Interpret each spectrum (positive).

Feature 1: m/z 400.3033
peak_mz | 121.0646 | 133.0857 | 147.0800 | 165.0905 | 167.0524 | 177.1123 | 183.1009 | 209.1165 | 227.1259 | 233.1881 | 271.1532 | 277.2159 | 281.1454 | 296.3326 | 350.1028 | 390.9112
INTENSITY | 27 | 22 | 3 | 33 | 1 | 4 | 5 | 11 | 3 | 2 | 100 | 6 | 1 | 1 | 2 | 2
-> Tentatively Triton X-45(n=4), CC(C)(C)CC(C)(C)c1ccc(OCCOCCOCCOCCO)cc1 or a related isomer (C22H38O5, [M+NH4]+). Elutes at 16.5 min.
Structure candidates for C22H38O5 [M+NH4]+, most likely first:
Triton X-45(n=4), CC(C)(C)CC(C)(C)c1ccc(OCCOCCOCCOCCO)cc1 (0.43)
CCCCCC(C)(C)c1ccc(OCCOCCOCCOCCO)cc1 (0.04)
other (0.53)

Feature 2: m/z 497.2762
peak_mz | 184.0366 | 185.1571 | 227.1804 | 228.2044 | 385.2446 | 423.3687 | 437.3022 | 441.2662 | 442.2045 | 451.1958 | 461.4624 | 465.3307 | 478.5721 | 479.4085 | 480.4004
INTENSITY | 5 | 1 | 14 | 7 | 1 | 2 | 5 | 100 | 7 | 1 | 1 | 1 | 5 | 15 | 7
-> Composition C28H43NaO4P+; not identified further. Another ion of the same compound would help confirm this. Elutes at 19.4 min.

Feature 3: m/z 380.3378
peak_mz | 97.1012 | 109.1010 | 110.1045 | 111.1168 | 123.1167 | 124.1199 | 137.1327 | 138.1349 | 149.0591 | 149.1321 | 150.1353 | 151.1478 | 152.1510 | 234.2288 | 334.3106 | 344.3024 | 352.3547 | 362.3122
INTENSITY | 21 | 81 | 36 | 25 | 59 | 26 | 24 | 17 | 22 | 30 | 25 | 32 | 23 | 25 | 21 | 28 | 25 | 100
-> Small ions: 137.1327 C10H17+, 111.1168 C8H15+, 97.1012 C7H13+. Elutes at 21.1 min.

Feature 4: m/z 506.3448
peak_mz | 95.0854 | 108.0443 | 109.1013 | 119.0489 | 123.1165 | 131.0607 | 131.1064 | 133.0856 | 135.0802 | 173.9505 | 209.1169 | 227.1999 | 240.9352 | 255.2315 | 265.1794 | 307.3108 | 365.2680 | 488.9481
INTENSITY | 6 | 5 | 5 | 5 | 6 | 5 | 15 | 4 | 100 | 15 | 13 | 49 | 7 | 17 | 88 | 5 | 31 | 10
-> Tentatively CCCCOCC(O)COc1ccc(C(C)(C)c2ccc(OCC(O)COCCCC)cc2)cc1 or a related isomer (C29H44O6, [M+NH4]+). Class: Benzene and substituted derivatives. Elutes at 19.4 min.
Structure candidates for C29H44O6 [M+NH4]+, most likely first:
CCCCOCC(O)COc1ccc(C(C)(C)c2ccc(OCC(O)COCCCC)cc2)cc1 (0.23)
CC(C)COCC(O)COc1ccc(C(C)(C)c2ccc(OCC(O)COCC(C)C)cc2)cc1 (in silico) (0.04)
other (0.73)

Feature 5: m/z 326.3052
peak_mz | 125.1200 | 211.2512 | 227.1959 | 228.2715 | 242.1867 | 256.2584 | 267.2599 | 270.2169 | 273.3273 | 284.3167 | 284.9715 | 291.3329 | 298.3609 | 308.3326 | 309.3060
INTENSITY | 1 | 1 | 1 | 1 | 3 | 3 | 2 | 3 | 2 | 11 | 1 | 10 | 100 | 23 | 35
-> Composition C20H40NO2+; not identified further. Some main peaks are unassigned, so the spectrum may be mixed. Elutes at 21.7 min.

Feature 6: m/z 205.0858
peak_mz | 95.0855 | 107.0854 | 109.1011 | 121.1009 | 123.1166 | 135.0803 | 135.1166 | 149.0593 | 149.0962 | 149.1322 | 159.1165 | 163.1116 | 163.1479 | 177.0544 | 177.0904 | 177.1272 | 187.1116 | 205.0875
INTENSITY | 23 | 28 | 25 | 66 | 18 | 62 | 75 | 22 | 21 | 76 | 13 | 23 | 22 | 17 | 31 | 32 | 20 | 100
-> Composition C12H13O3+; not identified further. Elutes at 21.7 min.

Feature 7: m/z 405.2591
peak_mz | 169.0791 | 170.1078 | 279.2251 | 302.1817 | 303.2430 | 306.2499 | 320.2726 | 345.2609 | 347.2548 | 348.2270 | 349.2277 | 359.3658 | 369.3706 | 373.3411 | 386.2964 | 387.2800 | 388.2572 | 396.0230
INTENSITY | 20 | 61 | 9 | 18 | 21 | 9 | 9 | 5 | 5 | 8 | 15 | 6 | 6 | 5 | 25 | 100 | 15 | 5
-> Composition C22H38NaO5+; not identified further. Another ion of the same compound would help confirm this. Elutes at 16.1 min.

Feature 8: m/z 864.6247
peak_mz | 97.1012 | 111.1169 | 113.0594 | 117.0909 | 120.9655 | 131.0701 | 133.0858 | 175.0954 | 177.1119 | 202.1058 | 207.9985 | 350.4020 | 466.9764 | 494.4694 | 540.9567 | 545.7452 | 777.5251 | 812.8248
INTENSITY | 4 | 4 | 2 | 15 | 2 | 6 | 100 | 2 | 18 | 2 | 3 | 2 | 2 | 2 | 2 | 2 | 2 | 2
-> Tentatively CCCCCCCCCCCCOCCOCCOCCOCCOCCOCCOCCOCCOCCOCCOCCOCCOCCOCCOCCO or a related isomer (C42H86O16, [M+NH4]+). Elutes at 17.9 min.
Structure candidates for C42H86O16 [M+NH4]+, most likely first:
CCCCCCCCCCCCOCCOCCOCCOCCOCCOCCOCCOCCOCCOCCOCCOCCOCCOCCOCCO (0.32)
other (0.68)

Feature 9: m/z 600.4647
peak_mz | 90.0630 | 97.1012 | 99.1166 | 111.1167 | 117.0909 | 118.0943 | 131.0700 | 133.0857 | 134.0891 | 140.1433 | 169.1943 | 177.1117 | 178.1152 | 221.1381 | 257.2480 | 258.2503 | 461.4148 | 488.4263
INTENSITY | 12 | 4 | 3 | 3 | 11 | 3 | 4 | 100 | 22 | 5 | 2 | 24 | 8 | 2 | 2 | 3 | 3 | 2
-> [M+NH4]+ of C30H62O10; probably Polidocanol, CCCCCCCCCCCCOCCOCCOCCOCCOCCOCCOCCOCCOCCO or a near isomer. A better scan would help confirm this. Elutes at 19.3 min.
Structure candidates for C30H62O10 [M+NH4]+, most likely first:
Polidocanol, CCCCCCCCCCCCOCCOCCOCCOCCOCCOCCOCCOCCOCCO (0.85)
other (0.15)

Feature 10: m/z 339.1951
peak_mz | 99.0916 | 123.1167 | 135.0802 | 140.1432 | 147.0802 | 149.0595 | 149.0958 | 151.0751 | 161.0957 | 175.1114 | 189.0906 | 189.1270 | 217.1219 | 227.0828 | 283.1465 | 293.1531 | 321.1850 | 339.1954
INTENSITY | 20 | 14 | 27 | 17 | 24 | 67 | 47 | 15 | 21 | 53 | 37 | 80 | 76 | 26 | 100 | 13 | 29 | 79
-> Composition C22H27O3+; not identified further. Elutes at 18.6 min.

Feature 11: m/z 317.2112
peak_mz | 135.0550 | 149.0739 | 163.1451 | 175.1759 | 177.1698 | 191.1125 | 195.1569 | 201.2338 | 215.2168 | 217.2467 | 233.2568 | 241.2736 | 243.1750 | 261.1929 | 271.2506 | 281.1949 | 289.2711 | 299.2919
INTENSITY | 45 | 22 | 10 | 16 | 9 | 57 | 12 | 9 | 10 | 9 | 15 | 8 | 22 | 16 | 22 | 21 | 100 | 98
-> Composition C20H29O3+; not identified further. A better scan would help confirm this. Elutes at 21.5 min.

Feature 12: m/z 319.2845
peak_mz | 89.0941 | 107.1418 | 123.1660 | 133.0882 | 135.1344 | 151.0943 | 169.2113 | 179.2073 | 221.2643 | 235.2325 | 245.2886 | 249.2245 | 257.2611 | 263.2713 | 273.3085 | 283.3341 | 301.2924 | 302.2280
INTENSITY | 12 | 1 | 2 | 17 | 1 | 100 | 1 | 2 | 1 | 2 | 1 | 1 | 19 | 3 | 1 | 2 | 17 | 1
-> Composition C18H39O4+; not identified further. A better scan would help confirm this. Some main peaks are unassigned, so the spectrum may be mixed. Elutes at 21.6 min.

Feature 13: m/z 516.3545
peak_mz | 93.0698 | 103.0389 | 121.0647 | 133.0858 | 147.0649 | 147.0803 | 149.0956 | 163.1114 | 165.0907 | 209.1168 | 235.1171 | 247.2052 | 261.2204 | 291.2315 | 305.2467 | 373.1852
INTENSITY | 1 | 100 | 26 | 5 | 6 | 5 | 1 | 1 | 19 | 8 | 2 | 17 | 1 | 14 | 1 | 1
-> C27H50NO8+; most likely C27H46O8 as [M+NH4]+. No structure assigned. A better scan would help confirm this. Elutes at 20.5 min.
Structure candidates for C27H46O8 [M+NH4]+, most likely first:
CCCCCCCCCc1ccc(OCCOCCOCCOCCOCCOCC(=O)O)cc1 (0.26)
CCCCCCC(C)(C)c1ccc(OCCOCCOCCOCCOCCOCC(=O)O)cc1 (in silico) (0.05)
CCC(C)CCC(CC)c1ccc(OCCOCCOCCOCCOCCOCC(=O)O)cc1 (0.03)
other (0.66)

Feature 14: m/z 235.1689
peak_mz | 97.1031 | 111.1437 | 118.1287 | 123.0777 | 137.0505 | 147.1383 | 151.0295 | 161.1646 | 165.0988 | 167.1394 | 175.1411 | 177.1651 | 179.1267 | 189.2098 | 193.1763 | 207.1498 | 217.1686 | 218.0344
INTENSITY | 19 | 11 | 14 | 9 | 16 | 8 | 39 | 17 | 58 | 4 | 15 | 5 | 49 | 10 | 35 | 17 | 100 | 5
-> Composition C15H23O2+; not identified further. A better scan would help confirm this. Some main peaks are unassigned, so the spectrum may be mixed. Elutes at 17.5 min.

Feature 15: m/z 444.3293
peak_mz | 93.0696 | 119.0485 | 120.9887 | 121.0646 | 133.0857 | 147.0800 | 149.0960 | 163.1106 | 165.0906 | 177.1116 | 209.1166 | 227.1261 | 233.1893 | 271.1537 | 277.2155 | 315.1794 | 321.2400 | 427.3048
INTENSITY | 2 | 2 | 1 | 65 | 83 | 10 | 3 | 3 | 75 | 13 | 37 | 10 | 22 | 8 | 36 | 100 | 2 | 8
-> Tentatively CC(C)(C)CC(C)(C)c1ccc(OCCOCCOCCOCCOCCO)cc1 or a related isomer (C24H42O6, [M+NH4]+). Elutes at 16.8 min.
Structure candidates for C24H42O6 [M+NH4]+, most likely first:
CC(C)(C)CC(C)(C)c1ccc(OCCOCCOCCOCCOCCO)cc1 (0.41)
CCCCCC(C)(C)c1ccc(OCCOCCOCCOCCOCCO)cc1 (0.04)
other (0.55)

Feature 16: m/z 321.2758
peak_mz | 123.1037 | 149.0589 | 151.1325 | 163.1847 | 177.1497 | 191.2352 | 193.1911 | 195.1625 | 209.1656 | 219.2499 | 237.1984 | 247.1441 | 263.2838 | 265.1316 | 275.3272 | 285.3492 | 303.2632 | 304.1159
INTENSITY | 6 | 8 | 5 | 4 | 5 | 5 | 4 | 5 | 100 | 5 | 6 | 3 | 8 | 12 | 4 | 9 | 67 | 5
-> Formula candidates: C16H37N2O4+ (score 0.09, explains 30%). Elutes at 19.1 min.

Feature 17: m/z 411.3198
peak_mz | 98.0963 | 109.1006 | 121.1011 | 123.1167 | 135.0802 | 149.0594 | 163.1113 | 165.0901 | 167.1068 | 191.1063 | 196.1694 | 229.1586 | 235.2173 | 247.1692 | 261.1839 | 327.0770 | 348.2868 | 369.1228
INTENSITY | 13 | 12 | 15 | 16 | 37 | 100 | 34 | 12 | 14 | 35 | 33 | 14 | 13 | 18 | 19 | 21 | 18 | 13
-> Small ions: 98.0963 C6H12N+. Elutes at 19.4 min.

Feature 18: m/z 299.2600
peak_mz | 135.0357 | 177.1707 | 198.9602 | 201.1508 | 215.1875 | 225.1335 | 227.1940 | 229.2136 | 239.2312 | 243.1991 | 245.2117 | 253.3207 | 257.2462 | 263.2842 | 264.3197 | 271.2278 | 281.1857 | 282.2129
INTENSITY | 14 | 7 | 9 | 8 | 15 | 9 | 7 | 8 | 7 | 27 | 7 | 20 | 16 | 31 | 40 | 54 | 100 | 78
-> Mass differences fit C2H4 to 271.2278, HCl to 263.2842, C4H8 to 243.1991. Elutes at 17.5 min.

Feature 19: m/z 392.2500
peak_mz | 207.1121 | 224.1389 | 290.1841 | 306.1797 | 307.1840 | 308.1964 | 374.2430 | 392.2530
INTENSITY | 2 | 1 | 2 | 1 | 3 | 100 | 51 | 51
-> Formula candidates: C21H34N3O4+ (score 0.18, explains 92%). Mass differences fit H2O to 374.2430. Elutes at 16.5 min.

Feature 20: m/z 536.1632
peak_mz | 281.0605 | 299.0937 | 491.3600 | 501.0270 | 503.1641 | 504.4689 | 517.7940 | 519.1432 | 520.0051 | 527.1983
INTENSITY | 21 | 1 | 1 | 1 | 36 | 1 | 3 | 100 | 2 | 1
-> Reads as siloxane background ion. A better scan would help confirm this. Elutes at 16.0 min.

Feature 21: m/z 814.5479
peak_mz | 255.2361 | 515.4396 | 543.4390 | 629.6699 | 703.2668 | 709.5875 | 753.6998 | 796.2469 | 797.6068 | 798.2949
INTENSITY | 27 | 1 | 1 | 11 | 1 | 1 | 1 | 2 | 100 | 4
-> Best ion formula, uncertain: C38H81NNaO15+. Another ion of the same compound would help confirm this. Some main peaks are unassigned, so the spectrum may be mixed. Elutes at 19.7 min.

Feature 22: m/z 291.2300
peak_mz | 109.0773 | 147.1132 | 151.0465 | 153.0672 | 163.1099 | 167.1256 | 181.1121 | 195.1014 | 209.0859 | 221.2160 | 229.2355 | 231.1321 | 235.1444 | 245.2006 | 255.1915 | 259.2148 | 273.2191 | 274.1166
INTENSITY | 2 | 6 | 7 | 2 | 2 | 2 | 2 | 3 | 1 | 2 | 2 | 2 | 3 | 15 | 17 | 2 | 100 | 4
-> Best ion formula, uncertain: C19H31O2+. Elutes at 19.6 min.
Structure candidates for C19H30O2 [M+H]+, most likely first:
Dihydrotestosterone, CC12CCC3C(CCC4CC(=O)CCC43C)C1CCC2O (0.13)
CC12CCCC1C1CC(O)C3=CC(O)CCC3(C)C1CC2 (0.03)
other (0.84)

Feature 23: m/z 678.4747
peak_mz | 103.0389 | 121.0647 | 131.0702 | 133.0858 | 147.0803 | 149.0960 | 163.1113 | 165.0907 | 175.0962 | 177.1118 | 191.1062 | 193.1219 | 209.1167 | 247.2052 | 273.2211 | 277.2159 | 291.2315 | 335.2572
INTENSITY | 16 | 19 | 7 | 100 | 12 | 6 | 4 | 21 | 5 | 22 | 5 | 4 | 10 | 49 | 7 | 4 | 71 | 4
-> Tentatively CCCCCCCCCc1ccc(OCCOCCOCCOCCOCCOCCOCCOCCOCCOCCO)cc1 or a related isomer (C35H64O11, [M+NH4]+). A better scan would help confirm this. Elutes at 17.2 min.
Structure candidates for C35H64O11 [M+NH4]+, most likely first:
CCCCCCCCCc1ccc(OCCOCCOCCOCCOCCOCCOCCOCCOCCOCCO)cc1 (0.27)
CC(C)CC(C)CC(C)c1ccc(OCCOCCOCCOCCOCCOCCOCCOCCOCCOCCO)cc1 (0.05)
CCC(C)CCC(CC)c1ccc(OCCOCCOCCOCCOCCOCCOCCOCCOCCOCCO)cc1 (0.05)
CCCCCCC(C)(C)c1ccc(OCCOCCOCCOCCOCCOCCOCCOCCOCCOCCO)cc1 (0.03)
other (0.60)

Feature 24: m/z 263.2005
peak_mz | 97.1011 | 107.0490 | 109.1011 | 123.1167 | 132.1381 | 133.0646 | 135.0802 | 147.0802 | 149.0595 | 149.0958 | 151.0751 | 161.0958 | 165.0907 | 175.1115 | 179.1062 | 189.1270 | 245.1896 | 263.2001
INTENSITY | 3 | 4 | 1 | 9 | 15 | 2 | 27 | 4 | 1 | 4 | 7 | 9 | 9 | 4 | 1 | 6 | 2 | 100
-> C17H27O2+; most likely C17H26O2 as [M+H]+. No structure assigned. Elutes at 21.8 min.

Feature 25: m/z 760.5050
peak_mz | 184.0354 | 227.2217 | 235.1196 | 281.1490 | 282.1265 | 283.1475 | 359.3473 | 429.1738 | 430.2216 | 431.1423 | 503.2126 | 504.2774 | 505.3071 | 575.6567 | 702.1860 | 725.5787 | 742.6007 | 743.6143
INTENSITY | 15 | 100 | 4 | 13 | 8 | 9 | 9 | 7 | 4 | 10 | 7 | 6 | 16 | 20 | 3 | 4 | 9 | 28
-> Composition C36H74NO15+; not identified further. A better scan would help confirm this. Some main peaks are unassigned, so the spectrum may be mixed. Elutes at 17.6 min.

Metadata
Sample origin: Homo sapiens
Acquired on: LTQ Orbitrap Velos
Preparation in this study: MPLEx chloroform/methanol extraction of cells, lipid (organic) phase dried; LC-MS/MS lipidomics in positive mode on a C18 HSS T3 column, LTQ Orbitrap Velos.
Time: 24 h
Method: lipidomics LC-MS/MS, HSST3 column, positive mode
Material: primary lung fibroblasts
Treatment: icMERS-CoV infection
Data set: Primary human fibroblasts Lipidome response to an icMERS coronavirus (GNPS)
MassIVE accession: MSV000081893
